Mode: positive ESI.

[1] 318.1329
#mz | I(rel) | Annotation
128.0622 | 33 | C10H8+•
140.9217 | 8 | 
143.0805 | 14 | 
143.0853 | 12 | C11H11+
188.1116 | 26 | 
198.1188 | 12 | 
198.1313 | 26 | 
226.1240 | 100 | C15H16NO+ (loss of C2H4O4)
272.1230 | 35 | 
318.1295 | 13 | 
Annotation: C17H20NO5+; most likely C17H19NO5 as [M+H]+. No structure assigned. This scan alone may not settle the call. RT = 16.3 min

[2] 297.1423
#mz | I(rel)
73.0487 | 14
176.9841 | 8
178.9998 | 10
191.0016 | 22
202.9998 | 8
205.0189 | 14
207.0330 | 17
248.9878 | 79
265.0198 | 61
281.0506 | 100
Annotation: Likely siloxane background ion. RT = 16.4 min

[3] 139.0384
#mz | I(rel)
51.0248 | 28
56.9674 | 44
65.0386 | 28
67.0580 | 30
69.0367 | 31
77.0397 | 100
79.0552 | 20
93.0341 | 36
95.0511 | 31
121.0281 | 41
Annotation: The ion is C7H7O3+. RT = 16.4 min

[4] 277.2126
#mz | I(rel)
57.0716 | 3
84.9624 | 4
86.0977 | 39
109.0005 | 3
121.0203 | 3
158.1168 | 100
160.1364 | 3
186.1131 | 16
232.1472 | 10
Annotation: Ranked ion formulas (unconfirmed): C13H29N2O4+ (score 0.22, explains 47%). Small ions: 86.0977 C5H12N+. Possible markers: 86.0977 (leucine or isoleucine immonium). RT = 16.5 min

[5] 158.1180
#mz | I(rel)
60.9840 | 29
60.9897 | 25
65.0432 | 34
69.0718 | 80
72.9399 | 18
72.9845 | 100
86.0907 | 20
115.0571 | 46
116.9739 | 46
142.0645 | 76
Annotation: Ion formula probably C8H16NO2+. Much of the strong signal is not assigned to this ion. RT = 16.6 min

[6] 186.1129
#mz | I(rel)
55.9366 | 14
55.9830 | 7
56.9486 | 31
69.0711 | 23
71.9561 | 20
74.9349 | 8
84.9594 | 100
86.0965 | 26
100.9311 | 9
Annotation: Ion formula probably C9H16NO3+. Much of the strong signal is not assigned to this ion. RT = 16.6 min

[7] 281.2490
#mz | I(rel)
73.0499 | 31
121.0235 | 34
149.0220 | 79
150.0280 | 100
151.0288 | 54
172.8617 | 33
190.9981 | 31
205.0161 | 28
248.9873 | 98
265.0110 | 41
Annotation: Ion formula probably C18H33O2+. The call may need more than this one scan. Much of the strong signal is not assigned to this ion. RT = 16.7 min

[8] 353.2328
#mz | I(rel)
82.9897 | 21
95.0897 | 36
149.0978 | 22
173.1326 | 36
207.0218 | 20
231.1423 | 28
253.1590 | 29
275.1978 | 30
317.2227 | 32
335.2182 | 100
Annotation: Small ions: 173.1326 C13H17+. RT = 16.8 min

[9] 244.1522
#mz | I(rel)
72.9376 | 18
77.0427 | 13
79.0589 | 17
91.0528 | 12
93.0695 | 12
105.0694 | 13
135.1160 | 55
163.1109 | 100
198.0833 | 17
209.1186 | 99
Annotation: Small ions: 93.0695 C7H9+. RT = 16.8 min

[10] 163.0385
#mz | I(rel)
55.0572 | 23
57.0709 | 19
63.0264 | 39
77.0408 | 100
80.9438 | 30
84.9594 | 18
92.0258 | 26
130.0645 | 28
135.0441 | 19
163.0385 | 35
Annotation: C9H7O3+; most likely C9H6O3 as [M+H]+. No structure assigned. Much of the strong signal is not assigned to this ion. RT = 16.9 min

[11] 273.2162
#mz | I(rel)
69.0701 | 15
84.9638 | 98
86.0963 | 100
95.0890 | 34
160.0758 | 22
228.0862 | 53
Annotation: Small ions: 86.0963 C5H12N+, 69.0701 C5H9+. Possible markers: 86.0963 (leucine or isoleucine immonium). RT = 17.0 min

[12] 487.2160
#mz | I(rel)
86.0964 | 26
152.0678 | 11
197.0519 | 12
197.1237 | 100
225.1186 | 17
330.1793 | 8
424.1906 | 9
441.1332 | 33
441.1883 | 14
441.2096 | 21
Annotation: Losses from the precursor: CH2O2 to 441.2096. Small ions: 86.0964 C5H12N+. Possible markers: 86.0964 (leucine or isoleucine immonium). RT = 17.0 min

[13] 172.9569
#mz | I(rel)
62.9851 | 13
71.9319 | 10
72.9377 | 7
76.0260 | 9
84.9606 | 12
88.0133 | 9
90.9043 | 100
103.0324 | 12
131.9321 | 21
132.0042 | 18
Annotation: Likely inorganic or metal-containing ion. RT = 17.1 min

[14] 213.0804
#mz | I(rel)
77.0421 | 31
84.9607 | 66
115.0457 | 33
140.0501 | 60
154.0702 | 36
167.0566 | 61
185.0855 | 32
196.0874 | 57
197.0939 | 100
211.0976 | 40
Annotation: Losses from the precursor: CO to 185.0855. RT = 17.1 min

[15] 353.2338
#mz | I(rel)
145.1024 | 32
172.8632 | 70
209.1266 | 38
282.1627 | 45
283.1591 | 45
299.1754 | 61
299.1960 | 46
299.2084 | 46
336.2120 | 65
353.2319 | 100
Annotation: Small ions: 145.1024 C11H13+. RT = 17.2 min

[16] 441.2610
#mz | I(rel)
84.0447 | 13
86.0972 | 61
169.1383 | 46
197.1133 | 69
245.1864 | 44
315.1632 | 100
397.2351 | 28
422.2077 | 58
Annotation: Small ions: 86.0972 C5H12N+, 84.0447 C4H6NO+. Possible markers: 86.0972 (leucine or isoleucine immonium). RT = 17.3 min

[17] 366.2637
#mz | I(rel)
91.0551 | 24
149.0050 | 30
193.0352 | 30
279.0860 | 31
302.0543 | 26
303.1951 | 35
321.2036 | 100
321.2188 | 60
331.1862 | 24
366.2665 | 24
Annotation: Small ions: 91.0551 C7H7+. Possible markers: 91.0551 (benzyl or tropylium). RT = 17.4 min

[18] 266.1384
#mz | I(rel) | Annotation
77.0409 | 5 | 
91.0521 | 4 | 
93.0705 | 4 | 
103.0545 | 21 | C8H7+
120.0822 | 100 | C8H10N+
128.0518 | 2 | 
192.1015 | 20 | C11H14NO2+ (loss of C3H6O2)
194.1113 | 6 | 
Annotation: Ion formula probably C14H20NO4+. RT = 17.4 min

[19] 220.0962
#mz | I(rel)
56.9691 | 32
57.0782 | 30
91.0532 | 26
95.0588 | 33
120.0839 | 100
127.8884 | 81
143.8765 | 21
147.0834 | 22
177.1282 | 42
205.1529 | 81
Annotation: Ion formula probably C12H14NO3+. Much of the strong signal is not assigned to this ion. RT = 17.4 min

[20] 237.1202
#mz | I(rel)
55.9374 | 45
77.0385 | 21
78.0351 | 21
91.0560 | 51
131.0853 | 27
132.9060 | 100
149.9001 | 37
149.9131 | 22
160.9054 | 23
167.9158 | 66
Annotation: Not annotated. RT = 17.5 min

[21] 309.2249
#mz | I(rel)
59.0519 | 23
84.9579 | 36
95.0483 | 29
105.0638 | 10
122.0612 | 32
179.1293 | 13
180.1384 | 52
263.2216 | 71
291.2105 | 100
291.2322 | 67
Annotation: Losses from the precursor: CH2O2 to 263.2216. RT = 17.5 min

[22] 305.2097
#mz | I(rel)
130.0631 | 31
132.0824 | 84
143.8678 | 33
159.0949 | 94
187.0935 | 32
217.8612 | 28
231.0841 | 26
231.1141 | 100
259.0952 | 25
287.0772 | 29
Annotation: No annotation. RT = 17.6 min

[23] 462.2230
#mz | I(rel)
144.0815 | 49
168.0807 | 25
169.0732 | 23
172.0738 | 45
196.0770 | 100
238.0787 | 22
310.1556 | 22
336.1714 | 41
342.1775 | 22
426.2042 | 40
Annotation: Losses from the precursor: 2 H2O to 426.2042. Small ions: 144.0815 C10H10N+. RT = 17.6 min

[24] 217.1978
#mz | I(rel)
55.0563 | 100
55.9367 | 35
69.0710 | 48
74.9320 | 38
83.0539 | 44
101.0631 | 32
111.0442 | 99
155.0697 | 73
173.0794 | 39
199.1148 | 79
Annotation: Ion formula probably C12H26NO2+. The selected precursor is its M+1 isotope peak. RT = 17.6 min

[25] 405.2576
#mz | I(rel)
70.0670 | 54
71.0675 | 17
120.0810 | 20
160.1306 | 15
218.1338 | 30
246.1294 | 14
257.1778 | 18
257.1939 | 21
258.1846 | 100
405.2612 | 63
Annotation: The ion is C22H34N3O4+. The selected precursor is its M+1 isotope peak. RT = 17.8 min

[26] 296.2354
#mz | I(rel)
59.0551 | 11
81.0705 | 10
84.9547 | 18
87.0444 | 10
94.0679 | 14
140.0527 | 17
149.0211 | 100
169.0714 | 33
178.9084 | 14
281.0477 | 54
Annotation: Small ions: 87.0444 C4H7O2+, 81.0705 C6H9+. RT = 17.9 min

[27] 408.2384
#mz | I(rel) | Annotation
93.0678 | 5 | 
130.1603 | 18 | C8H20N+
149.0270 | 32 | 
173.1323 | 21 | C13H17+
261.1439 | 25 | 
269.1903 | 100 | C19H25O+
287.2048 | 44 | 
313.1848 | 28 | 
329.1975 | 19 | C17H29O6+ (loss of C5H5N)
347.2208 | 19 | C21H31O4+ (loss of CH3NO2)
Annotation: Ion formula probably C22H34NO6+. RT = 17.9 min

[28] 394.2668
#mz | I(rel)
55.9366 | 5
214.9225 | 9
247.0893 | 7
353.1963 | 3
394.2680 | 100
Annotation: The ion is C19H37N3NaO4+. Another ion of the same compound would help confirm this. RT = 18.1 min

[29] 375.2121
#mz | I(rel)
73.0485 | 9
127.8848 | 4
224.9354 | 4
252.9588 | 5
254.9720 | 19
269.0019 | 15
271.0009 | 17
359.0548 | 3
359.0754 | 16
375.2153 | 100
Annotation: Ion formula probably C20H32NaO5+. Another ion of the same compound would help confirm this. RT = 18.1 min

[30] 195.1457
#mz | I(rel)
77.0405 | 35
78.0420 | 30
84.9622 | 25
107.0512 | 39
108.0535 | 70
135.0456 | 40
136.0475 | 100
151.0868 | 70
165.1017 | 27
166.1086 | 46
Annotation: No confident match or formula. RT = 18.1 min

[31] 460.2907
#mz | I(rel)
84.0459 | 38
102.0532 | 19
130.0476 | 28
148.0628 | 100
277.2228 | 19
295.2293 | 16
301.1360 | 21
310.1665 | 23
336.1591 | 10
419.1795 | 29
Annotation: Ion formula probably C23H42NO8+. The call may need more than this one scan. Much of the strong signal is not assigned to this ion. RT = 18.2 min

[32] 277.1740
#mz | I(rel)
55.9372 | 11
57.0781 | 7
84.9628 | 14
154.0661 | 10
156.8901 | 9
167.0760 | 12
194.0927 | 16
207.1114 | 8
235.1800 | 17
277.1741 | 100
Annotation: Not annotated. RT = 18.2 min

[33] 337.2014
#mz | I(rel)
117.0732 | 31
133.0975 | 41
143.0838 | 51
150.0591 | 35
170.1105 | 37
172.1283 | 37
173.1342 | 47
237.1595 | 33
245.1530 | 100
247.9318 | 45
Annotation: C19H29O5+; most likely C19H28O5 as [M+H]+. No structure assigned. Much of the strong signal is not assigned to this ion. RT = 18.3 min

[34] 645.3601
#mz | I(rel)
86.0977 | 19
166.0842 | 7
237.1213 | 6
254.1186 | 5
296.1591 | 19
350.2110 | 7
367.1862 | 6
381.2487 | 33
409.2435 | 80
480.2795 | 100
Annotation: Ranked ion formulas (unconfirmed): C31H53N2O12+ (score 0.15, explains 96%). Small ions: 86.0977 C5H12N+. Possible markers: 86.0977 (leucine or isoleucine immonium). RT = 18.4 min

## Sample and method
Source given for the study: vinegar
MS platform: Agilent 5977B,  TripleTOF5600
This injection: material: commercial vinegar
Study: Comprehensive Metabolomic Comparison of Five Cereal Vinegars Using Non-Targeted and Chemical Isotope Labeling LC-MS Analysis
Tags: GC-MS, LC-MS
